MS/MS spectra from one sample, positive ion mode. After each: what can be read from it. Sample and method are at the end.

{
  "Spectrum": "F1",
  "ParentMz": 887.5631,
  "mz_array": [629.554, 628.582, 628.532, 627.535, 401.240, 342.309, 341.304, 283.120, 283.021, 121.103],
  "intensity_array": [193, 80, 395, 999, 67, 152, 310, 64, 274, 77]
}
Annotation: Ion C47H84O13P+, likely [M+H]+ of C47H83O13P; structure open. Class: Glycerophospholipids. RT = 6.7 min.
Peaks:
  341.304 C21H41O3+
  627.535 C41H71O4+
  629.554 C41H73O4+

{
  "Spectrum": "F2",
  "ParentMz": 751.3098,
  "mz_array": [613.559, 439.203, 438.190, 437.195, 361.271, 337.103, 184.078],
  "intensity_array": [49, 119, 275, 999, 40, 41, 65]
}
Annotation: Candidate ion formulas, none certain: C40H51N2O8S2+ 0.13. RT = 6.1 min

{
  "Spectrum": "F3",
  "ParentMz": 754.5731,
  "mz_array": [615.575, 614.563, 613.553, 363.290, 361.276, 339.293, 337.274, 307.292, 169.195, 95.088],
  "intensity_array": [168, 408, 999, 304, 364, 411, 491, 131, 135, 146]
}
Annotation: Ion C43H81NO7P+, likely [M+H]+ of C43H80NO7P; structure open. Class: Glycerophospholipids. RT = 7.1 min.
Peaks:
  169.195 C12H25+
  337.274 C21H37O3+
  363.290 C23H39O3+
  613.553 C41H73O3+
  614.563 C37H77NO3P+
  615.575 C41H75O3+

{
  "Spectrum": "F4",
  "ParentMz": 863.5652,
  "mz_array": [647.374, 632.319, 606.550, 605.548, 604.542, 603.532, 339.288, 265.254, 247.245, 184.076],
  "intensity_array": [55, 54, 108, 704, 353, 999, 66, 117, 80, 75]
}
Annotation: Likely the lipid PI 36:2 (C45H83O13P, [M+H]+). RT = 7.5 min.
Peaks:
  265.254 C18H33O+
  339.288 C21H39O3+
  603.532 C39H71O4+
  605.548 C39H73O4+
  647.374 C29H60O13P+

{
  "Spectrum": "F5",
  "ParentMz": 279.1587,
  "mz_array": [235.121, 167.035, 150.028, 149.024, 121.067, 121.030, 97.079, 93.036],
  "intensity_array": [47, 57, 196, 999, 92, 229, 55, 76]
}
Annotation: [M+H]+ of C16H22O4; a weak lead is Dibutyl phthalate, CCCCOC(=O)c1ccccc1C(=O)OCCCC or something close to it. Class: Benzene and substituted derivatives. This scan alone may not settle the call. RT = 7.2 min.
Peaks:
  149.024 C8H5O3+
  167.035 C8H7O4+
Structure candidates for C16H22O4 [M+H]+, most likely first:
  Dibutyl phthalate, CCCCOC(=O)c1ccccc1C(=O)OCCCC: 0.22
  Butyl isobutyl phthalate, CCCCOC(=O)c1ccccc1C(=O)OCC(C)C: 0.11
  Diisobutyl phthalate, CC(C)COC(=O)c1ccccc1C(=O)OCC(C)C: 0.04
  Octyl hydrogen phthalate, CCCCCCCCOC(=O)c1ccccc1C(=O)O: 0.03
  none of these: 0.60

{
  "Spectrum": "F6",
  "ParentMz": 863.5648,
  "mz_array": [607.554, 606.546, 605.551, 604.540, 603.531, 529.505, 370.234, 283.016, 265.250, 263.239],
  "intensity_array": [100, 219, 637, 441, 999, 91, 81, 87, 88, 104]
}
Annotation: Ion C45H84O13P+, likely [M+H]+ of C45H83O13P; structure open. RT = 7.0 min.
Peaks:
  265.250 C18H33O+
  283.016 C15H8O4P+
  603.531 C39H71O4+
  605.551 C39H73O4+

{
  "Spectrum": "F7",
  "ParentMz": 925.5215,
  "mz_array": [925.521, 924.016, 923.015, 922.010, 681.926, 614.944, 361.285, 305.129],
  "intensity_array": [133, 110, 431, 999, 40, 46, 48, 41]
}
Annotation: Ion formula probably C47H83KO13P+. This ion alone may not settle the call. Much of the strong signal is not assigned to this ion. RT = 7.4 min

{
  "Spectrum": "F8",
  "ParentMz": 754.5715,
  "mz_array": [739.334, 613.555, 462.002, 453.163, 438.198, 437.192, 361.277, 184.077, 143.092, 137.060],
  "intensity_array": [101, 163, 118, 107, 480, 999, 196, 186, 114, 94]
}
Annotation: Ion formula probably C43H81NO7P+. Much of the strong signal is not assigned to this ion. RT = 6.0 min

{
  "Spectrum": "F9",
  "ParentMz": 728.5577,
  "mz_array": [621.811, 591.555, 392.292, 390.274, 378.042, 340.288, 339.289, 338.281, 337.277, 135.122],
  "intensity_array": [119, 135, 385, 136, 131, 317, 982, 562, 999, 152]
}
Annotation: Ion C41H79NO7P+, likely [M+H]+ of C41H78NO7P; structure open. RT = 6.5 min.
Peaks:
  339.289 C21H39O3+
  390.274 C20H41NO4P+

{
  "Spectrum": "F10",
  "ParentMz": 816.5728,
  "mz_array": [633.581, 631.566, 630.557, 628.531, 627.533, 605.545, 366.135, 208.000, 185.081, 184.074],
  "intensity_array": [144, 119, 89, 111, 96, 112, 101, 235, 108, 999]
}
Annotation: Likely the lipid PC 36:3;O2 (C44H82NO10P, [M+H]+). RT = 6.7 min.
Peaks:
  185.081 C9H13O4+
  208.000 C5H7NO6P+
  627.533 C41H71O4+
  628.531 C40H70NO4+
  630.557 C37H77NO4P+
  631.566 C41H75O4+
  633.581 C41H77O4+

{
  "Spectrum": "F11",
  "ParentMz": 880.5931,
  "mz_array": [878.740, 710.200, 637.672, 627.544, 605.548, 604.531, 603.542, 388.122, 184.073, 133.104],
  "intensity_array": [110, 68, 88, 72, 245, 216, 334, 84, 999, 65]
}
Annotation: Ion formula probably C45H87NO13P+. This ion alone may not settle the call. RT = 7.4 min.
Peaks:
  604.531 C38H70NO4+
  605.548 C39H73O4+
  627.544 C38H76O4P+

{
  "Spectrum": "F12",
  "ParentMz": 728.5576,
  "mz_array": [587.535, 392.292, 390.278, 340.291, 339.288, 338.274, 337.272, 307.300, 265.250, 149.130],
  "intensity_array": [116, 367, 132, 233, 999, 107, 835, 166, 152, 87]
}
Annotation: Tentatively the lipid PE O-36:3 (C41H78NO7P, [M+H]+). RT = 7.1 min.
Peaks:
  265.250 C18H33O+
  307.300 C21H39O+
  337.272 C21H37O3+
  339.288 C21H39O3+
  587.535 C39H71O3+

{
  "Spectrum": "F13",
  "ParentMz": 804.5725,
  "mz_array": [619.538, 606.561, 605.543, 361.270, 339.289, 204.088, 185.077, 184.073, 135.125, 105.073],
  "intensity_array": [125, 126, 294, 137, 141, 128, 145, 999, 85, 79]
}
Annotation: Tentatively the lipid PS 37:1 (C43H82NO10P, [M+H]+). RT = 7.4 min.
Peaks:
  204.088 C8H14NO5+
  339.289 C21H39O3+
  361.270 C23H37O3+
  619.538 C36H76O5P+

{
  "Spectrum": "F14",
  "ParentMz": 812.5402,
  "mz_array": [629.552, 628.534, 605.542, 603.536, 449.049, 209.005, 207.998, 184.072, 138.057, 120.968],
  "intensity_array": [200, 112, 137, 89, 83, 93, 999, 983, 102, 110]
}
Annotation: Ion formula probably C44H79NO10P+. Class: Glycerophospholipids. RT = 6.4 min.
Peaks:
  120.968 C2H2O4P+
  209.005 C2H10O9P+
  603.536 C39H71O4+
  629.552 C41H73O4+

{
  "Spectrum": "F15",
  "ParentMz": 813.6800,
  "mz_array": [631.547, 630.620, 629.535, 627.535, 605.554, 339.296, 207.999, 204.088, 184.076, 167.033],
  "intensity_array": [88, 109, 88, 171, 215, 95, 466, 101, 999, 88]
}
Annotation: Ion C47H94N2O6P+, likely [M+H]+ of C47H93N2O6P; structure open. RT = 6.6 min.
Peaks:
  207.999 C5H7NO6P+
  629.535 C36H74N2O4P+
  630.620 C42H80NO2+
  631.547 C36H76N2O4P+

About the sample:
Species: Homo sapiens
MS platform: maXis
Sample: a blank or control run
Study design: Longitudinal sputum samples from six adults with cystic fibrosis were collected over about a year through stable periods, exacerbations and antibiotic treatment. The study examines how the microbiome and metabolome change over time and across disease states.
Clinical group: cystic fibrosis
Method: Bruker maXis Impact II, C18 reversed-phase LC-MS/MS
Material: sputum
Extract: ethyl acetate and methanol
Study: Longitudinal CF Sputum Samples
Repository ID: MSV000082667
